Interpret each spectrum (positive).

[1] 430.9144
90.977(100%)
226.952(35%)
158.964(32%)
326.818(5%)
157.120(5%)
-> Reads as salt cluster ion (C6H6O12Na7+). (p = 0.84). Observed at 666 s.

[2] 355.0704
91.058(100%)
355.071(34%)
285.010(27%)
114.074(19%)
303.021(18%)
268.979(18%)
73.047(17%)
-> Reads as siloxane background ion. (p = 0.95). Observed at 599 s.

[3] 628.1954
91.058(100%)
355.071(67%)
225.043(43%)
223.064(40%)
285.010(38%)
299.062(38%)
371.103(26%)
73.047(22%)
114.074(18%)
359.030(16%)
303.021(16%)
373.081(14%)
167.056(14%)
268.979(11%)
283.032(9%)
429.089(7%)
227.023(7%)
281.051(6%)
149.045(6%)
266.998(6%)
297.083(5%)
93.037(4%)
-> Reads as siloxane background ion. (p = 0.95). Observed at 607 s.

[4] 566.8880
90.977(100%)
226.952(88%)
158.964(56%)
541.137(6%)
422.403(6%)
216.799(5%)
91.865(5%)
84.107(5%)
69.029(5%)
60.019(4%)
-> Reads as inorganic or metal-containing ion. (p = 0.80). Observed at 667 s.

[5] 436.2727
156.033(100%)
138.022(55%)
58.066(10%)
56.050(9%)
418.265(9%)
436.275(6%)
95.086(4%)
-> Best ion formula, uncertain: C21H42NO6S+. (p = 0.60). Observed at 564 s.
Peak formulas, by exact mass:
  56.050 C3H6N+
  58.066 C3H8N+
  95.086 C7H11+
  138.022 C3H8NO3S+
  156.033 C3H10NO4S+
  418.265 C21H40NO5S+ (H2O lost)
  436.275 C21H42NO6S+ (precursor)

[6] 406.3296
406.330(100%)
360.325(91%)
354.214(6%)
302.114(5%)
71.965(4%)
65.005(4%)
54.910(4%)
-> Best ion formula, uncertain: C23H45NNaO3+. This scan alone may not settle the call. (p = 0.82). Observed at 605 s.
Chance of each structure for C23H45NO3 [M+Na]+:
  11-(dodecanoylamino)undecanoic acid, CCCCCCCCCCCC(=O)NCCCCCCCCCCC(=O)O 5%
  Serinolamide A, CCCCCCCCCCCCCC=CCCC(=O)N(C)C(CO)COC 3%
  other 92%
Peak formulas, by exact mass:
  360.325 C22H43NNaO+ (CH2O2 lost)
  406.330 C23H45NNaO3+ (precursor)

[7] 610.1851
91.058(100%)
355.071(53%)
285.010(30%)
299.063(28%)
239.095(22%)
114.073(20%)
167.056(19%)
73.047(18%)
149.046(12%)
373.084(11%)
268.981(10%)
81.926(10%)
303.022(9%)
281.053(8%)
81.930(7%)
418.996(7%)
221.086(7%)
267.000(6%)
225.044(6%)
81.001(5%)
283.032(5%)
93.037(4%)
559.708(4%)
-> Reads as siloxane background ion. (p = 0.95). Observed at 645 s.

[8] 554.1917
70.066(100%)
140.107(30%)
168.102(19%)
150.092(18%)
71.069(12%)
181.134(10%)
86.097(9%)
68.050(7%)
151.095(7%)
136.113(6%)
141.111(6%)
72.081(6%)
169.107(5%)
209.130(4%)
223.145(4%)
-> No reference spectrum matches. No formula scored well. Fragments with one fitting formula: 136.113 C9H14N+, 86.097 C5H12N+, 72.081 C4H10N+, 70.066 C4H8N+, 68.050 C4H6N+. Often a marker: 70.066 (proline immonium); isomers are possible. Observed at 432 s.

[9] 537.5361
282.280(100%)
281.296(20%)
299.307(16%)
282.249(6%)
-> [M+H]+ of C34H68N2O2; probably N-[2-(hexadecanoylamino)ethyl]hexadecanamide, CCCCCCCCCCCCCCCC(=O)NCCNC(=O)CCCCCCCCCCCCCCC or a near isomer. (p = 0.73). Observed at 617 s.
Chance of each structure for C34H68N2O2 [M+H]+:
  N-[2-(hexadecanoylamino)ethyl]hexadecanamide, CCCCCCCCCCCCCCCC(=O)NCCNC(=O)CCCCCCCCCCCCCCC 73%
  2-hexyl-N-[2-(2-hexyldecanoylamino)ethyl]decanamide, CCCCCCCCC(CCCCCC)C(=O)NCCNC(=O)C(CCCCCC)CCCCCCCC 4%
  other 23%
Peak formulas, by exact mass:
  281.296 C18H37N2+
  282.280 C18H36NO+
  299.307 C18H39N2O+

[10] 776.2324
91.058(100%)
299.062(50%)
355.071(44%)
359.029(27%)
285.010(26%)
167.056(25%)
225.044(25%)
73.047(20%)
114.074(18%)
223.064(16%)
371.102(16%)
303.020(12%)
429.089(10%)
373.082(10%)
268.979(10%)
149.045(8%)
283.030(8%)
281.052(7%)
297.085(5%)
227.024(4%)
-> Reads as siloxane background ion. (p = 0.95). Observed at 620 s.

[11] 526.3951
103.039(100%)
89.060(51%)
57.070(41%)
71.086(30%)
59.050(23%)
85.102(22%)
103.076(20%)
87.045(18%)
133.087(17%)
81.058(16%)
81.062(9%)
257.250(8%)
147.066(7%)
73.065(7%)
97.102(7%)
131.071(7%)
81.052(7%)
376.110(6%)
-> Tentatively CCCCCCCCCCCCOCCOCCOCCOCCOCCOCCOCC(=O)O or a related isomer (C26H52O9, [M+NH4]+). Class: Carboxylic acids and derivatives. (p = 0.62). Observed at 582 s.
Chance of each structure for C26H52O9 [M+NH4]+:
  CCCCCCCCCCCCOCCOCCOCCOCCOCCOCCOCC(=O)O 62%
  CCCCCCCCOCCOCCOCCOCCOCCOCCOCC(=O)OC(C)(C)C 5%
  other 33%
Peak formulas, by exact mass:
  57.070 C4H9+
  59.050 C3H7O+
  71.086 C5H11+
  73.065 C4H9O+
  85.102 C6H13+
  87.045 C4H7O2+
  89.060 C4H9O2+
  97.102 C7H13+
  103.039 C4H7O3+
  103.076 C5H11O2+
  131.071 C6H11O3+
  133.087 C6H13O3+
  147.066 C6H11O4+

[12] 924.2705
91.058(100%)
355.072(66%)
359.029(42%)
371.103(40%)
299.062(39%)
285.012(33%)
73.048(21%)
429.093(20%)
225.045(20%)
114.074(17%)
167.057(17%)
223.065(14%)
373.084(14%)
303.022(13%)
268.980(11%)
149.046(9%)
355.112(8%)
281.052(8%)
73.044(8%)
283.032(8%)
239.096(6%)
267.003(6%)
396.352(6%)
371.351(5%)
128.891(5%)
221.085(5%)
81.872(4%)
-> Reads as siloxane background ion. (p = 0.95). Observed at 638 s.

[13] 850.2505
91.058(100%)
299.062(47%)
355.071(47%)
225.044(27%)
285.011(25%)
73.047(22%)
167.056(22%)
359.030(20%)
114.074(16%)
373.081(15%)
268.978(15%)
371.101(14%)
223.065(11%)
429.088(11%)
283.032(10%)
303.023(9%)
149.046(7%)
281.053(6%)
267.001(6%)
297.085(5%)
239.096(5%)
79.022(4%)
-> Reads as siloxane background ion. (p = 0.95). Observed at 627 s.

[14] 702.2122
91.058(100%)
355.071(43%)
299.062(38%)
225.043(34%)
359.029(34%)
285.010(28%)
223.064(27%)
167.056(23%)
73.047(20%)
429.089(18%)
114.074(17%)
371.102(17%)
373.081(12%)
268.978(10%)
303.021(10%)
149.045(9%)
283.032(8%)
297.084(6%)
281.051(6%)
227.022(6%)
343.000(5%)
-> Reads as siloxane background ion. (p = 0.95). Observed at 613 s.

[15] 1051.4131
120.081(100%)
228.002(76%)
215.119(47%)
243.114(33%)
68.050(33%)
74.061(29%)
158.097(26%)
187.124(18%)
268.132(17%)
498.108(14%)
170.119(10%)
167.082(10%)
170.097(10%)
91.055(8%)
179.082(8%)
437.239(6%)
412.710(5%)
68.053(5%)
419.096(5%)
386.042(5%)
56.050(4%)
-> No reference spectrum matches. No formula scored well. Fragments with one fitting formula: 170.097 C12H12N+, 158.097 C11H12N+, 120.081 C8H10N+, 91.055 C7H7+, 74.061 C3H8NO+, 68.050 C4H6N+. Often a marker: 120.081 (phenylalanine immonium); isomers are possible. Observed at 425 s.

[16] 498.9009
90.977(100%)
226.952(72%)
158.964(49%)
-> Reads as salt cluster ion (C7H3O10F6Na6+). (p = 0.96). Observed at 667 s.

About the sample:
Organism: Cyanobacteria
MS platform: Q Exactive
Preparation in this study: Crude extract and SPE fractions of cyanobacterium; C18 Kinetex 100 x 2.1 mm 1.6 um column; Q Exactive positive mode data-dependent MS2 with varying top-N; 5 uL injection.
Method: Q Exactive positive, data-dependent top 26
Data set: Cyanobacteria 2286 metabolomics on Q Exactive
